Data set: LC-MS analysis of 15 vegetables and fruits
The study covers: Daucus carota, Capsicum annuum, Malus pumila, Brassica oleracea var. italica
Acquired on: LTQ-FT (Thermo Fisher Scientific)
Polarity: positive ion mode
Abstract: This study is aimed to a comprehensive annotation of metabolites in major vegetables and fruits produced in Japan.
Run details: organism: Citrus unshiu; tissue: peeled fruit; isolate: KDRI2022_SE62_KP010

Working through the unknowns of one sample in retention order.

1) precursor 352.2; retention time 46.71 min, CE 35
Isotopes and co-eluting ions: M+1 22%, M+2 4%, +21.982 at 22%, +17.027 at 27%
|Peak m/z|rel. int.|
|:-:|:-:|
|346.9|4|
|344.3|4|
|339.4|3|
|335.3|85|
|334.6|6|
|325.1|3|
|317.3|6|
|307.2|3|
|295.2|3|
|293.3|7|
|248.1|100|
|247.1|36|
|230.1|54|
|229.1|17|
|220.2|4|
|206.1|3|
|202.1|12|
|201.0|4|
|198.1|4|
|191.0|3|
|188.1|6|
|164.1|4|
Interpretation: Tentative composition C18H26NO6+. This spectrum alone may not be enough to confirm it.

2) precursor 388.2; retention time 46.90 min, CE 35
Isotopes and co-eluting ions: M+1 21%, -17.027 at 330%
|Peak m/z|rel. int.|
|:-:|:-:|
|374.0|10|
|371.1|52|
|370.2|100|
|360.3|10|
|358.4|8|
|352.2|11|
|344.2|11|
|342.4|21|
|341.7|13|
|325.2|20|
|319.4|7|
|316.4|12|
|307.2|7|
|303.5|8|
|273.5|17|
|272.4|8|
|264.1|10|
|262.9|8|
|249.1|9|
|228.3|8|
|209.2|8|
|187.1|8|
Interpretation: Tentative composition C19H34NO7+. This spectrum alone may not be enough to confirm it.

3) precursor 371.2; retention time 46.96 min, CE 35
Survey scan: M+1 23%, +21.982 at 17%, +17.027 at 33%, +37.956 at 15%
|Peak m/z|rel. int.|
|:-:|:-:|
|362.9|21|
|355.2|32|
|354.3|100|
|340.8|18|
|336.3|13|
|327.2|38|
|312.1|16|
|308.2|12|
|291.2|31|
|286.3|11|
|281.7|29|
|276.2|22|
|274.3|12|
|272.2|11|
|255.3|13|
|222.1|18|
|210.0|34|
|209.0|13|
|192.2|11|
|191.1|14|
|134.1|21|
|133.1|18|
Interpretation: Tentative composition C19H31O7+. This spectrum alone may not be enough to confirm it.

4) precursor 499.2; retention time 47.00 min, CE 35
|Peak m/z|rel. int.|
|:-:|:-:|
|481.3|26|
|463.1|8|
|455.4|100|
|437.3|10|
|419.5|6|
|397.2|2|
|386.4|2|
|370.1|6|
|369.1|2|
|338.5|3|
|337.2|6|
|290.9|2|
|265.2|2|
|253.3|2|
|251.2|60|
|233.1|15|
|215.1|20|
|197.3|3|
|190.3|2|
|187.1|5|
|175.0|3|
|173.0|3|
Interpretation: Tentative composition C22H36NaO11+. This spectrum alone may not be enough to confirm it.

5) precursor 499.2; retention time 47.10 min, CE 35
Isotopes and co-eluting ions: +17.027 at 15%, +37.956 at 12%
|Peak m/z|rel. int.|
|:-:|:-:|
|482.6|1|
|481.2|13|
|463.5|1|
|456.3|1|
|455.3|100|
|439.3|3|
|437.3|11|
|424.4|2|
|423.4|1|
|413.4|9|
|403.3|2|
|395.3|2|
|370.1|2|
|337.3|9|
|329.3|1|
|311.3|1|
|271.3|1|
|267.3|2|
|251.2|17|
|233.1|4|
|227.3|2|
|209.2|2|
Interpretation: Tentative composition C22H36NaO11+. This spectrum alone may not be enough to confirm it.

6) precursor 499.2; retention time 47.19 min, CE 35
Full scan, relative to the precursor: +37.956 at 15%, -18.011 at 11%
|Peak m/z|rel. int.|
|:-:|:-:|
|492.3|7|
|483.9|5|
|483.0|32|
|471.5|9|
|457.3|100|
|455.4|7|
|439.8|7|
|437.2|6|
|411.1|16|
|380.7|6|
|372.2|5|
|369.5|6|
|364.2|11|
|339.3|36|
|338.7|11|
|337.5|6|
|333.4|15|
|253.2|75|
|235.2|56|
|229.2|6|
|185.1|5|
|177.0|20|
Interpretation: Tentative composition C24H35O11+. This spectrum alone may not be enough to confirm it.

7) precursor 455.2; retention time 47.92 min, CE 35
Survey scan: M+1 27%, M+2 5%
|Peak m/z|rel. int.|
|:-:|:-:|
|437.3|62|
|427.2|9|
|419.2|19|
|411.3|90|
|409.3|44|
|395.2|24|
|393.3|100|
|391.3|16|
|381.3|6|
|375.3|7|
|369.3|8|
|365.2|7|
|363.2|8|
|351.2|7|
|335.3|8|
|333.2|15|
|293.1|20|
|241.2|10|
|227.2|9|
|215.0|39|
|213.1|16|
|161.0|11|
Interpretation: Tentative composition C26H31O7+. This spectrum alone may not be enough to confirm it.

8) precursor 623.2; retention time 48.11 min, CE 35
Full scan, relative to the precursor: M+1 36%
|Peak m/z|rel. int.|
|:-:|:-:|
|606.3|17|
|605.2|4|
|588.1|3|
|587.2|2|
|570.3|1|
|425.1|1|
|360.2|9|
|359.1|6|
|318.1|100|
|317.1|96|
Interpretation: Tentative composition C28H31O16+. This spectrum alone may not be enough to confirm it.

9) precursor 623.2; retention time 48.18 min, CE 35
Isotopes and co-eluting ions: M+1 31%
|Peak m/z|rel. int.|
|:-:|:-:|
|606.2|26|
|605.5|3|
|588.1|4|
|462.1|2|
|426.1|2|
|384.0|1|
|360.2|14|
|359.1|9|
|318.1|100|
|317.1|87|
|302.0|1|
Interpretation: Tentative composition C28H31O16+. This spectrum alone may not be enough to confirm it. Estimated probability 0.76.
Ranked candidates for C28H30O16 [M+H]+: COc1cc(-c2oc3cc(O)cc(O)c3c(=O)c2OC2OC(COC(=O)CC(C)(O)CC(=O)O)C(O)C(O)C2O)ccc1O 40%; other 60%

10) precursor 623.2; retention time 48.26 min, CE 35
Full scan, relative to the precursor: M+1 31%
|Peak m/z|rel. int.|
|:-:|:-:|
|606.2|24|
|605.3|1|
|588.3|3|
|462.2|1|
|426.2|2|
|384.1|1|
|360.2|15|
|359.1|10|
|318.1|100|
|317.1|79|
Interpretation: Tentative composition C28H31O16+. This spectrum alone may not be enough to confirm it. Estimated probability 0.66.
Ranked candidates for C28H30O16 [M+H]+: COc1cc(-c2oc3cc(O)cc(O)c3c(=O)c2OC2OC(COC(=O)CC(C)(O)CC(=O)O)C(O)C(O)C2O)ccc1O 35%; other 65%

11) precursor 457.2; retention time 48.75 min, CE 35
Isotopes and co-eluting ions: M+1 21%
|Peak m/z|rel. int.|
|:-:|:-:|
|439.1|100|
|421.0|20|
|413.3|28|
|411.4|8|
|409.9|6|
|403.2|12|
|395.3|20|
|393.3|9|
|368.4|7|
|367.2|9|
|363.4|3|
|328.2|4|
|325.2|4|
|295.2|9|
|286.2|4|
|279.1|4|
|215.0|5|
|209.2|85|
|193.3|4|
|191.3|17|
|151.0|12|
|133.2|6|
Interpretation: Tentative composition C22H33O10+. This spectrum alone may not be enough to confirm it.

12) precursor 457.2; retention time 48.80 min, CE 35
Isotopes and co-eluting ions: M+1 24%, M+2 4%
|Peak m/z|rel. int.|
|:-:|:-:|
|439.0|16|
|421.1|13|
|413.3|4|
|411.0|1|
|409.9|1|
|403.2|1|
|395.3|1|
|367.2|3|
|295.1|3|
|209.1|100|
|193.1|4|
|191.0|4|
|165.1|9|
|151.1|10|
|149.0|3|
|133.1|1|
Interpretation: Tentative composition C22H33O10+. This spectrum alone may not be enough to confirm it.

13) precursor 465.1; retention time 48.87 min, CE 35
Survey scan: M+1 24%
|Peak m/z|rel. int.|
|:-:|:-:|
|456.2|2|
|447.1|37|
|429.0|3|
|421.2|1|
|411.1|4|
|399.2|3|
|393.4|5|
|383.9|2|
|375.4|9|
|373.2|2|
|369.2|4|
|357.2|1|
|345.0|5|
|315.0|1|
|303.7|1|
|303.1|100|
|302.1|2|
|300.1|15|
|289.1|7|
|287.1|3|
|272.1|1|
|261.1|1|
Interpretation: Tentative composition C22H25O11+. This spectrum alone may not be enough to confirm it.

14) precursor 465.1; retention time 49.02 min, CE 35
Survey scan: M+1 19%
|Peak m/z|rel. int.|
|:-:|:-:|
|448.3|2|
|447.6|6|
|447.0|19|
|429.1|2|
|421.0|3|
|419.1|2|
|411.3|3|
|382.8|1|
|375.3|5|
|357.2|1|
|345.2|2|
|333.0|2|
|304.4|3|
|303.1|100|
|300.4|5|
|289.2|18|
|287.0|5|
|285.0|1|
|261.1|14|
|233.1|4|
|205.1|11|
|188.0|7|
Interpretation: Tentative composition C22H25O11+. This spectrum alone may not be enough to confirm it. Estimated probability 0.62.

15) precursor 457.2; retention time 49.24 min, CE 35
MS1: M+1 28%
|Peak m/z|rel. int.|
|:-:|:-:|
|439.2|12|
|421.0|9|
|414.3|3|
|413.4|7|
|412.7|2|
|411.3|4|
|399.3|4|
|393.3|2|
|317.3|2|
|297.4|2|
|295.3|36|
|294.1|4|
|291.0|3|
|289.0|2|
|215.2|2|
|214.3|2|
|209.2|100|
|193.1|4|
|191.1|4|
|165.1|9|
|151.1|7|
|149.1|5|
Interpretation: Tentative composition C22H33O10+. This spectrum alone may not be enough to confirm it.
